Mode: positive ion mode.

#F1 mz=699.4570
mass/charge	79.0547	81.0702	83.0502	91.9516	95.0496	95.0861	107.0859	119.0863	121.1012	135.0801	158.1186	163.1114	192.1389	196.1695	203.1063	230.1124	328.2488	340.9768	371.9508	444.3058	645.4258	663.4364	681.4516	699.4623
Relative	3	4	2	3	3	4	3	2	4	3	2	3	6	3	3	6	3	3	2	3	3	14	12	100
assignment	C6H7+	C6H9+	C5H7O+	-	C6H7O+	C7H11+	C8H11+	C9H11+	C9H13+	C9H11O+	C8H16NO2+	C11H15O+	C12H18NO+	C12H22NO+	C13H15O2+	-	C18H34NO4+	-	-	-	C37H59NO8+•	-	-	C40H63N2O8+ (precursor)
What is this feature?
Ion formula probably C40H63N2O8+. (p = 0.74). RT = 8.9 min

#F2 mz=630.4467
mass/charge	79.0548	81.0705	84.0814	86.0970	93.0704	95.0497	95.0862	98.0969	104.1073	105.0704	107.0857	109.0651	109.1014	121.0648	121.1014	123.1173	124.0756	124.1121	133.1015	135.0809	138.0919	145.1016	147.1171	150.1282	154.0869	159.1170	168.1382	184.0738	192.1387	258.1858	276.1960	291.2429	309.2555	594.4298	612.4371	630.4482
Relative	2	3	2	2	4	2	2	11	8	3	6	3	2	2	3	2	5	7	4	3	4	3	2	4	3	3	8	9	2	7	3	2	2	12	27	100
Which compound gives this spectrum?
Precursor loses H2O to 612.4371. Small ions: 159.1170 C12H15+, 154.0869 C8H12NO2+, 150.1282 C10H16N+, 147.1171 C11H15+, 145.1016 C11H13+, 138.0919 C8H12NO+, 135.0809 C9H11O+, 133.1015 C10H13+, 124.1121 C8H14N+, 124.0756 C7H10NO+, 123.1173 C9H15+, 121.1014 C9H13+, 121.0648 C8H9O+, 109.1014 C8H13+, 109.0651 C7H9O+, 107.0857 C8H11+, 105.0704 C8H9+, 104.1073 C5H14NO+, 98.0969 C6H12N+, 95.0862 C7H11+, 95.0497 C6H7O+, 93.0704 C7H9+, 86.0970 C5H12N+, 84.0814 C5H10N+, 81.0705 C6H9+, 79.0548 C6H7+. Often a marker: 104.1073 (choline); isomers are possible. Formula candidates: C36H60N3O6+ 0.35. RT = 8.9 min

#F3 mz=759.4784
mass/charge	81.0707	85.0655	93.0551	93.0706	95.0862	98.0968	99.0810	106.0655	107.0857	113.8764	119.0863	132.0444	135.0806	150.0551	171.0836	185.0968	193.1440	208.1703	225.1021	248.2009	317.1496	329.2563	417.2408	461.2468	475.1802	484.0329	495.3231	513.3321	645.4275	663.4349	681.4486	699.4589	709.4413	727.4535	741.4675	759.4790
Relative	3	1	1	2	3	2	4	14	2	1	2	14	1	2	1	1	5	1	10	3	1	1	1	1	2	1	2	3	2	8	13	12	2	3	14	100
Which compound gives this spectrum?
Precursor loses CH4O to 727.4535, C2H4O2 to 699.4589. Small ions: 150.0551 C8H8NO2+, 135.0806 C9H11O+, 132.0444 C8H6NO+, 119.0863 C9H11+, 107.0857 C8H11+, 106.0655 C7H8N+, 99.0810 C6H11O+, 98.0968 C6H12N+, 95.0862 C7H11+, 93.0706 C7H9+, 93.0551 C3H9O3+. RT = 8.9 min

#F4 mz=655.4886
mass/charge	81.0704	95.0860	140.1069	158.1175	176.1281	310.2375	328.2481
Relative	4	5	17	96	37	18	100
assignment	C6H9+	C7H11+	C8H14NO+	C8H16NO2+	C8H18NO3+	-	-
Best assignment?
Composition C36H67N2O8+; not identified further. (p = 0.99). RT = 8.9 min

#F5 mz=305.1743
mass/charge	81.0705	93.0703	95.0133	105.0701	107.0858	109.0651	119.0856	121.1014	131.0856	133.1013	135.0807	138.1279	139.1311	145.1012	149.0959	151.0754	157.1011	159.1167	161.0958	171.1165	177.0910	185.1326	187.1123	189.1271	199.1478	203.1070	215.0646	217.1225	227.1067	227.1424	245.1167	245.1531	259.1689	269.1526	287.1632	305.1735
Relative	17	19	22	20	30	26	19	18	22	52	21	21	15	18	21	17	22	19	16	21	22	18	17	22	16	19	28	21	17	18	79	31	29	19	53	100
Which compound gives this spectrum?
Precursor loses CH2O2 to 259.1689, C2H4O2 to 245.1531, C6H10O4 to 159.1167. Small ions: 145.1012 C11H13+, 138.1279 C9H16N+, 135.0807 C9H11O+, 133.1013 C10H13+, 131.0856 C10H11+, 121.1014 C9H13+, 119.0856 C9H11+, 109.0651 C7H9O+, 107.0858 C8H11+, 105.0701 C8H9+, 95.0133 C5H3O2+, 93.0703 C7H9+, 81.0705 C6H9+. RT = 8.9 min

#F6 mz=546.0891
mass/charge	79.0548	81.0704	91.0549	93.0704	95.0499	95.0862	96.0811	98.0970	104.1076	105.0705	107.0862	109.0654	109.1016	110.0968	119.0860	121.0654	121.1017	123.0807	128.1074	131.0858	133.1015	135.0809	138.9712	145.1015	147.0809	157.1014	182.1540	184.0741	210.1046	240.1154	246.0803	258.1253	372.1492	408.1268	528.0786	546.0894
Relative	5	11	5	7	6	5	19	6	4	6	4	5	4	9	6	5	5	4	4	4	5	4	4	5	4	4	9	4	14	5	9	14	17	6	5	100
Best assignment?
Small ions: 157.1014 C12H13+, 145.1015 C11H13+, 135.0809 C9H11O+, 133.1015 C10H13+, 131.0858 C10H11+, 128.1074 C7H14NO+, 123.0807 C8H11O+, 121.1017 C9H13+, 121.0654 C8H9O+, 119.0860 C9H11+, 110.0968 C7H12N+, 109.1016 C8H13+, 109.0654 C7H9O+, 107.0862 C8H11+, 105.0705 C8H9+, 104.1076 C5H14NO+, 98.0970 C6H12N+, 96.0811 C6H10N+, 95.0862 C7H11+, 95.0499 C6H7O+, 93.0704 C7H9+, 91.0549 C7H7+, 81.0704 C6H9+, 79.0548 C6H7+. Often a marker: 104.1076 (choline), 91.0549 (benzyl or tropylium); isomers are possible. RT = 9.0 min

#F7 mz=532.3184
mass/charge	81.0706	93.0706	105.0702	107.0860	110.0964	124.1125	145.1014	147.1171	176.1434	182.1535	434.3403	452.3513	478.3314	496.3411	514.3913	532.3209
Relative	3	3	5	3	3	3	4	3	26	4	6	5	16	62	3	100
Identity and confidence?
Small ions: 145.1014 C11H13+, 105.0702 C8H9+. RT = 9.0 min

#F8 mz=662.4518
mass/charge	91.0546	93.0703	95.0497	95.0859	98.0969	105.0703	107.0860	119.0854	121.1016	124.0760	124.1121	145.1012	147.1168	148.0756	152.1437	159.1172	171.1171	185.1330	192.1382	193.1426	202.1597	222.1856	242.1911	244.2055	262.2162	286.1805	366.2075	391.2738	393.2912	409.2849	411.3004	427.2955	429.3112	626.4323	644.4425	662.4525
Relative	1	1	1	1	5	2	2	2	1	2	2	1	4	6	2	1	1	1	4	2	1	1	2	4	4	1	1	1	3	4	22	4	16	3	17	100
assignment	C7H7+	C7H9+	C6H7O+	C7H11+	C6H12N+	C8H9+	C8H11+	C9H11+	C9H13+	C7H10NO+	C8H14N+	C11H13+	C11H15+	C9H10NO+	C10H18N+	C12H15+	C13H15+	C14H17+	C12H18NO+	-	C14H20N+	C14H24NO+	C17H24N+	-	-	C18H24NO2+	C23H28NO3+	-	C26H37N2O+	C26H37N2O2+	-	C26H39N2O3+	C26H41N2O3+	C40H56N3O3+ loss of 2 H2O	C40H58N3O4+ loss of H2O	C40H60N3O5+ (precursor)
Identity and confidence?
Ion formula probably C40H60N3O5+. (p = 0.81). RT = 9.0 min

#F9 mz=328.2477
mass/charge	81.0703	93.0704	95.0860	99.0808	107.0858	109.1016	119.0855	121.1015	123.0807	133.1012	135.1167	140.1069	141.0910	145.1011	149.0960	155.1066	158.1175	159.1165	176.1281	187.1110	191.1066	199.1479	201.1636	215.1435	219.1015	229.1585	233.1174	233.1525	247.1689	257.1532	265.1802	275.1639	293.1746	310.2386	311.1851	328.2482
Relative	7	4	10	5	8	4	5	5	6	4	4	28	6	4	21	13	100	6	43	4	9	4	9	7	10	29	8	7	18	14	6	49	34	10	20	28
assignment	C6H9+	C7H9+	C7H11+	C6H11O+	C8H11+	C8H13+	C9H11+	C9H13+	C8H11O+	C10H13+	C10H15+	C8H14NO+	C8H13O2+	C11H13+	C10H13O+	C9H15O2+	C8H16NO2+	C12H15+	C8H18NO3+	-	-	C15H19+	C15H21+	C15H19O+	-	C16H21O+ loss of C2H13NO3	-	-	-	-	C16H25O3+ loss of C2H9NO	-	-	C18H32NO3+ loss of H2O	-	C18H34NO4+ (precursor)
Identity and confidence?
[M+H]+ of C18H33NO4; probably CC(C)CC1NC(=O)CCCCCCCC(C)OC(=O)CC1O or a near isomer. (p = 0.73). RT = 9.0 min

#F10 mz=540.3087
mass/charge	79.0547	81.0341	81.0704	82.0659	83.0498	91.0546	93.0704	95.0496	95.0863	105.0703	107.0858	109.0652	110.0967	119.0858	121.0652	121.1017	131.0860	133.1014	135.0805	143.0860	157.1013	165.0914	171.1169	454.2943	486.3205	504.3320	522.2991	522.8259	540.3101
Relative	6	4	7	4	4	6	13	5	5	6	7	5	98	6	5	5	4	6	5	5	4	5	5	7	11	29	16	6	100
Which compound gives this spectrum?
Precursor loses H2O to 522.2991. Small ions: 171.1169 C13H15+, 133.1014 C10H13+, 121.1017 C9H13+, 121.0652 C8H9O+, 119.0858 C9H11+, 110.0967 C7H12N+, 109.0652 C7H9O+, 107.0858 C8H11+, 105.0703 C8H9+, 95.0496 C6H7O+, 93.0704 C7H9+, 91.0546 C7H7+, 81.0704 C6H9+, 79.0547 C6H7+. Formula candidates: C29H47ClNO6+ 0.14. RT = 9.0 min

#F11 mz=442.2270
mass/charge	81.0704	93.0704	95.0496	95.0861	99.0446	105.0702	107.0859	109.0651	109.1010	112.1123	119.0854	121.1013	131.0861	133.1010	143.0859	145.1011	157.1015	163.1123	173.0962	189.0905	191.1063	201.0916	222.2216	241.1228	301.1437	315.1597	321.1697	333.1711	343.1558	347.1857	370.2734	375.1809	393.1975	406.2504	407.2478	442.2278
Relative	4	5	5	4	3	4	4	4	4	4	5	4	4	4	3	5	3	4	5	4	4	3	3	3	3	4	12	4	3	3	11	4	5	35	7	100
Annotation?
Small ions: 173.0962 C12H13O+, 163.1123 C11H15O+, 157.1015 C12H13+, 145.1011 C11H13+, 143.0859 C11H11+, 131.0861 C10H11+, 121.1013 C9H13+, 112.1123 C7H14N+, 109.1010 C8H13+, 109.0651 C7H9O+, 107.0859 C8H11+, 105.0702 C8H9+, 99.0446 C5H7O2+, 95.0861 C7H11+, 95.0496 C6H7O+, 93.0704 C7H9+, 81.0704 C6H9+. RT = 9.0 min

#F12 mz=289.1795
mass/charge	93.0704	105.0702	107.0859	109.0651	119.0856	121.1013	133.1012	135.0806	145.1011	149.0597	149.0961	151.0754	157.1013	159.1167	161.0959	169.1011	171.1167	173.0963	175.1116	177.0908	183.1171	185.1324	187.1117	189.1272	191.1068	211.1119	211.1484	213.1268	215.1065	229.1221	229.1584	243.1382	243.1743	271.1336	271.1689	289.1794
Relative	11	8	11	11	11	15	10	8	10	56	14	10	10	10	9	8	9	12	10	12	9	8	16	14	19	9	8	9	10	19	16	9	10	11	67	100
assignment	C7H9+	C8H9+	C8H11+	C7H9O+	C9H11+	C9H13+	C10H13+	C9H11O+	C11H13+	C9H9O2+	C10H13O+	C9H11O2+	C12H13+	C12H15+	C11H13O+	C13H13+	C13H15+	C12H13O+	C12H15O+	C11H13O2+	C14H15+	C14H17+	C13H15O+	C13H17O+	C12H15O2+ loss of C6H10O	C15H15O+ loss of C3H10O2	C16H19+ loss of C2H6O3	-	C14H15O2+ loss of C4H10O	C15H17O2+ loss of C3H8O	C16H21O+ loss of C2H4O2	C16H19O2+ loss of C2H6O	C17H23O+ loss of CH2O2	-	-	C18H25O3+ (precursor)
Annotation?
Likely formula C18H24O3 ([M+H]+, ion C18H25O3+). (p = 0.86). RT = 9.0 min

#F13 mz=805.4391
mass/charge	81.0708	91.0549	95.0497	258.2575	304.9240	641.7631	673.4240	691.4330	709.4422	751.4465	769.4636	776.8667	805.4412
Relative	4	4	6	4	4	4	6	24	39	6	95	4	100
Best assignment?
Precursor loses HCl to 769.4636. Small ions: 95.0497 C6H7O+. RT = 9.1 min

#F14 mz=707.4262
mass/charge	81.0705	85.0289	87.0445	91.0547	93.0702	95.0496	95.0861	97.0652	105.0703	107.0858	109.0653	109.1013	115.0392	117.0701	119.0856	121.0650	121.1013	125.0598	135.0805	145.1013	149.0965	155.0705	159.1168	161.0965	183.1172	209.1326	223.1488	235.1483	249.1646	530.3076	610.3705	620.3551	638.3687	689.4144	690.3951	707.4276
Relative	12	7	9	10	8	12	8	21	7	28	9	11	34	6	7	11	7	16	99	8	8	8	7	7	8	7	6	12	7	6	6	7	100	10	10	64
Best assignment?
Formula candidates: C41H59N2O8+ 0.54. The first would be C41H58N2O8 as [M+H]+. If C41H59N2O8+: fragments: 638.3687 C37H52NO8+, 249.1646 C19H21+, 235.1483 C18H19+, 223.1488 C17H19+, 209.1326 C16H17+, 183.1172 C14H15+, 161.0965 C11H13O+, 159.1168 C12H15+, 155.0705 C8H11O3+, 149.0965 C10H13O+, 145.1013 C11H13+, 135.0805 C9H11O+, 125.0598 C7H9O2+, 121.1013 C9H13+, 121.0650 C8H9O+, 119.0856 C9H11+, 117.0701 C9H9+, 115.0392 C5H7O3+, 109.1013 C8H13+, 109.0653 C7H9O+, 107.0858 C8H11+, 105.0703 C8H9+, 97.0652 C6H9O+, 95.0861 C7H11+, 95.0496 C6H7O+, 93.0702 C7H9+, 91.0547 C7H7+, 87.0445 C4H7O2+, 85.0289 C4H5O2+, 81.0705 C6H9+. RT = 9.1 min

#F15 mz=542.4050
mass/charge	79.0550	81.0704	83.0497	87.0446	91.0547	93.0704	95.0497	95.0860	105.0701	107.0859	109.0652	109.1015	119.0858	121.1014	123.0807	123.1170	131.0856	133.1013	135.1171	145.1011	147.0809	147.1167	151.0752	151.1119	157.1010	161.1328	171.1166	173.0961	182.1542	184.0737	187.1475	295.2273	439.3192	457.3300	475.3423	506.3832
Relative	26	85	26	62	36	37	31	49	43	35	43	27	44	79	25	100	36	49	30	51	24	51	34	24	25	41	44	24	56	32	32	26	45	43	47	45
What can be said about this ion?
Small ions: 161.1328 C12H17+, 151.1119 C10H15O+, 135.1171 C10H15+, 133.1013 C10H13+, 131.0856 C10H11+, 123.1170 C9H15+, 123.0807 C8H11O+, 121.1014 C9H13+, 119.0858 C9H11+, 109.1015 C8H13+, 109.0652 C7H9O+, 107.0859 C8H11+, 105.0701 C8H9+, 95.0860 C7H11+, 95.0497 C6H7O+, 93.0704 C7H9+, 91.0547 C7H7+, 87.0446 C4H7O2+, 83.0497 C5H7O+, 81.0704 C6H9+. Often a marker: 91.0547 (benzyl or tropylium); isomers are possible. RT = 9.1 min

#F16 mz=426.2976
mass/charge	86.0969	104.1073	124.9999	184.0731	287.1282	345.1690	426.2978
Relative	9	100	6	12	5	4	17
assignment	C5H12N+	C5H14NO+	C2H6O4P+	C5H15NO4P+	-	-	C20H45NO6P+ (precursor)
Best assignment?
Tentatively the lipid LPC O-12:0 (C20H44NO6P, [M+H]+). (p = 0.54). RT = 9.1 min

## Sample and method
Source given for the study: environmental samples
MS platform: Q Exactive
Setting: California Current Ecosystem, open ocean
Extract: solid-phase extraction, PPL cartridge
Material: seawater dissolved organic matter
Project: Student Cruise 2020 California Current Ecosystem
Tags: DOM, Ocean, CCE
